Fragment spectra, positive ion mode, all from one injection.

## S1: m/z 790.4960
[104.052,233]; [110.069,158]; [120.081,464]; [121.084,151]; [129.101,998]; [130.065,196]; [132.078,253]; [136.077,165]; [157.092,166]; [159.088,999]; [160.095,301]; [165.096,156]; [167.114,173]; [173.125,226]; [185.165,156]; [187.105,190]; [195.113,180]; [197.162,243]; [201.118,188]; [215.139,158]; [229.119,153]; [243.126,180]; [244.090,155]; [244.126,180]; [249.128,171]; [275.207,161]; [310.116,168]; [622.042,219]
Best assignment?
Low-mass fragments fit 130.065 C9H8N+, 120.081 C8H10N+. No confident formula. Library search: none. Retention time: 6.2 min.

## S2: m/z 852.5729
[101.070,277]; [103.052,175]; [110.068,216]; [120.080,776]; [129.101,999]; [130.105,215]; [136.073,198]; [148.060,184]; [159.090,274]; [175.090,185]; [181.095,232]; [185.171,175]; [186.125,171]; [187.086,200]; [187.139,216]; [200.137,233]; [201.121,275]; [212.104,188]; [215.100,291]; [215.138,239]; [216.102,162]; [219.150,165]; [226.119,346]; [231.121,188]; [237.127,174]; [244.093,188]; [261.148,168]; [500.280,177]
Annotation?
Low-mass fragments fit 101.070 C4H9N2O+. No confident formula. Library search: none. Retention time: 5.9 min.

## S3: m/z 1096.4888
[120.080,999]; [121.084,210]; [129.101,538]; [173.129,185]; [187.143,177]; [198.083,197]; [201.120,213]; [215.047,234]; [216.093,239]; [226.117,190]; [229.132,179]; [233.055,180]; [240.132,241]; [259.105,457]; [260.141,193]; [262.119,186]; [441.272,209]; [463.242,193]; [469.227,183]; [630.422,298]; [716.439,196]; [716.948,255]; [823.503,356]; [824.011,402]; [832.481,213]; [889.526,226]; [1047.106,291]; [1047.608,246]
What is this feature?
No confident formula. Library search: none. Retention time: 6.6 min.

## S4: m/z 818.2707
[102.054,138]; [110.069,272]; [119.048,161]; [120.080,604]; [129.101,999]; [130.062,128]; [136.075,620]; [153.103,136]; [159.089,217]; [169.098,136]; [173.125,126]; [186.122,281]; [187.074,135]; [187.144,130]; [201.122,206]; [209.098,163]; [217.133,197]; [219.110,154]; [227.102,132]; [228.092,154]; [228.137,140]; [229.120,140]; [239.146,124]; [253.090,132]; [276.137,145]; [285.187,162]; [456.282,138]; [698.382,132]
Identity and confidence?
Low-mass fragments fit 153.103 C8H13N2O+, 102.054 C4H8NO2+. No confident formula. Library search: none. Retention time: 6.6 min.

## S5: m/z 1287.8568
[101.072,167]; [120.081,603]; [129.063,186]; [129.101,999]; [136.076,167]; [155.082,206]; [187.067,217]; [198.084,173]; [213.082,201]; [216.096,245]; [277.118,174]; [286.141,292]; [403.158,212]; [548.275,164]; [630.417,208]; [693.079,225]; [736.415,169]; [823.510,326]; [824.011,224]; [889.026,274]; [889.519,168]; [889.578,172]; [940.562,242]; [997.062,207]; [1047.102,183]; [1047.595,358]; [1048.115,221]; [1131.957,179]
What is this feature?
Low-mass fragments fit 136.076 C8H10NO+, 120.081 C8H10N+. No confident formula. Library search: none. Retention time: 6.7 min.

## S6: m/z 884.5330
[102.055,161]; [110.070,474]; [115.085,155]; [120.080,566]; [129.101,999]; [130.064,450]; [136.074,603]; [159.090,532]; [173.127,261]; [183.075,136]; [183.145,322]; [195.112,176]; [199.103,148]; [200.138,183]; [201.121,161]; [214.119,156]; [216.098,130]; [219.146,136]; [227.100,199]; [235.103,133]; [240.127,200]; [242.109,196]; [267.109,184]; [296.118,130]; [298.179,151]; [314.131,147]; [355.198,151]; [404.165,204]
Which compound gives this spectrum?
Low-mass fragments fit 115.085 C5H11N2O+, 102.055 C4H8NO2+. No confident formula. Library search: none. Retention time: 6.5 min.

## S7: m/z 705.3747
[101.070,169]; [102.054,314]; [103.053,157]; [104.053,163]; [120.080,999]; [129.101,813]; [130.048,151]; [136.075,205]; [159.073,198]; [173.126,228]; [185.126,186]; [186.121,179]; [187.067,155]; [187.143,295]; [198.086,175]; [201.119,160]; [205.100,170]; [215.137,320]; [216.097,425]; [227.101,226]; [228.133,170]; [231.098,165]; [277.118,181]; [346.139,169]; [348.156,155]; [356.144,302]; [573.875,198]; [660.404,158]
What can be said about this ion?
Low-mass fragments fit 102.054 C4H8NO2+, 101.070 C4H9N2O+. No confident formula. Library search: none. Retention time: 6.6 min.

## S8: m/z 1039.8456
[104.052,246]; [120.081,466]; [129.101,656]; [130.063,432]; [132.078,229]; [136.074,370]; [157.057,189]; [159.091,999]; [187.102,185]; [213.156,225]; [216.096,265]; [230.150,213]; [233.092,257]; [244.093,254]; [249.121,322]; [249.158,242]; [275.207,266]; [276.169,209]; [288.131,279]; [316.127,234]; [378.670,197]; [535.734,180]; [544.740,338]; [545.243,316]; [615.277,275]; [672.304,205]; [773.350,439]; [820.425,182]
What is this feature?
Low-mass fragments fit 120.081 C8H10N+. No confident formula. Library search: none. Retention time: 6.0 min.

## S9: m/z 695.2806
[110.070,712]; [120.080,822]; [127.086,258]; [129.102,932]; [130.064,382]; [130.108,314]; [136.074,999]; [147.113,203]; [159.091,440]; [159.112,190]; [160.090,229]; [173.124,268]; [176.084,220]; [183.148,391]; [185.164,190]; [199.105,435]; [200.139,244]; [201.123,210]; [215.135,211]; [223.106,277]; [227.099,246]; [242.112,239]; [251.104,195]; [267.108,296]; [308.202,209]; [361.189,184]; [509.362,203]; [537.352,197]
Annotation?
Low-mass fragments fit 120.080 C8H10N+. No confident formula. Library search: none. Retention time: 6.5 min.

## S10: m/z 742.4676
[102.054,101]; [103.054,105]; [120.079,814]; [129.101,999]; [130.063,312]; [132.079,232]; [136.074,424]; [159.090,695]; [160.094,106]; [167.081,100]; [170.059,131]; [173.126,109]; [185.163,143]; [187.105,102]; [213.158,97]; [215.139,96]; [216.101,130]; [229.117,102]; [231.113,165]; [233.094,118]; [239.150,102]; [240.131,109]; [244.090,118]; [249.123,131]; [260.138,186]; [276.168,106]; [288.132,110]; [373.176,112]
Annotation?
Low-mass fragments fit 103.054 C8H7+, 102.054 C4H8NO2+. No confident formula. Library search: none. Retention time: 6.0 min.

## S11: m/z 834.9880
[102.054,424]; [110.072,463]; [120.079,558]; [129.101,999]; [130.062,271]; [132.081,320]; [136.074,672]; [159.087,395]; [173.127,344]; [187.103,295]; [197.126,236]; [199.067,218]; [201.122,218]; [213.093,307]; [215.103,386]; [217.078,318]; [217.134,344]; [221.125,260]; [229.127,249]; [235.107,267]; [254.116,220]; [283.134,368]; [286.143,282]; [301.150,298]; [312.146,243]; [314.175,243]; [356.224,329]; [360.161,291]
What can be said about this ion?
Low-mass fragments fit 132.081 C9H10N+, 102.054 C4H8NO2+. No confident formula. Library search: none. Retention time: 6.5 min.

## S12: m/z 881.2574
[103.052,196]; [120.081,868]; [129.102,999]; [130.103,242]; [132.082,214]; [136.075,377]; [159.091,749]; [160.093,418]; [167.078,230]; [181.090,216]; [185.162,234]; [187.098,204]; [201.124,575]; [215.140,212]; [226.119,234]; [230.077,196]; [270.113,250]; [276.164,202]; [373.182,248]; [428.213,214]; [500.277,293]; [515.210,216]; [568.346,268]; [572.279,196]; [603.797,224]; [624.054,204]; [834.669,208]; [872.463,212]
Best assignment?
Low-mass fragments fit 132.082 C9H10N+, 120.081 C8H10N+. No confident formula. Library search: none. Retention time: 6.0 min.

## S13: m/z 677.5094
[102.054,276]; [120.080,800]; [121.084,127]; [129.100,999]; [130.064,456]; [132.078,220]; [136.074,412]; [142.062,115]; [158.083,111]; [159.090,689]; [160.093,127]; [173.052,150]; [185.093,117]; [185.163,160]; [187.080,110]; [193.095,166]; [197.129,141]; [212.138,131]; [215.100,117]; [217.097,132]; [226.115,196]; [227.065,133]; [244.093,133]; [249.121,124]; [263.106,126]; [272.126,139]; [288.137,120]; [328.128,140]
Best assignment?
Low-mass fragments fit 102.054 C4H8NO2+. No confident formula. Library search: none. Retention time: 6.0 min.

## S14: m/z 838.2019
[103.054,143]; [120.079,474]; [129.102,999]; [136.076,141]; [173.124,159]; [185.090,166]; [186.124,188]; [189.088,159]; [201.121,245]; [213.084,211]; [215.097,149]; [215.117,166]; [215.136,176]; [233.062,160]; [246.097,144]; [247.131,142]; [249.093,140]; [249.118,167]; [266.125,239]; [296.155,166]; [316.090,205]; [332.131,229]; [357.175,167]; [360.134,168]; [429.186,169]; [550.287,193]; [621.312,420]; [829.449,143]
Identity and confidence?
Low-mass fragments fit 136.076 C8H10NO+, 103.054 C8H7+. No confident formula. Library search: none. Retention time: 5.7 min.

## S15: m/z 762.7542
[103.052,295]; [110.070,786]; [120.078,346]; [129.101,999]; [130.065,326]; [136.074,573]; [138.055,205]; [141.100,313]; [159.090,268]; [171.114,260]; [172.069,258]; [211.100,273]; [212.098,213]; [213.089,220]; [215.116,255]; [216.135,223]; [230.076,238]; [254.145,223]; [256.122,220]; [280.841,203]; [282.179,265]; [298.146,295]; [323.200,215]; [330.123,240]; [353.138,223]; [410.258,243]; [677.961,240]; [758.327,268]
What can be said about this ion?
Low-mass fragments fit 138.055 C7H8NO2+, 130.065 C9H8N+. No confident formula. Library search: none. Retention time: 6.3 min.

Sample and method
Organism: Homo sapiens
MS platform: maXis
Method: aqueous extract, maXis
Material: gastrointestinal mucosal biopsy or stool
Study: Human dataset
MassIVE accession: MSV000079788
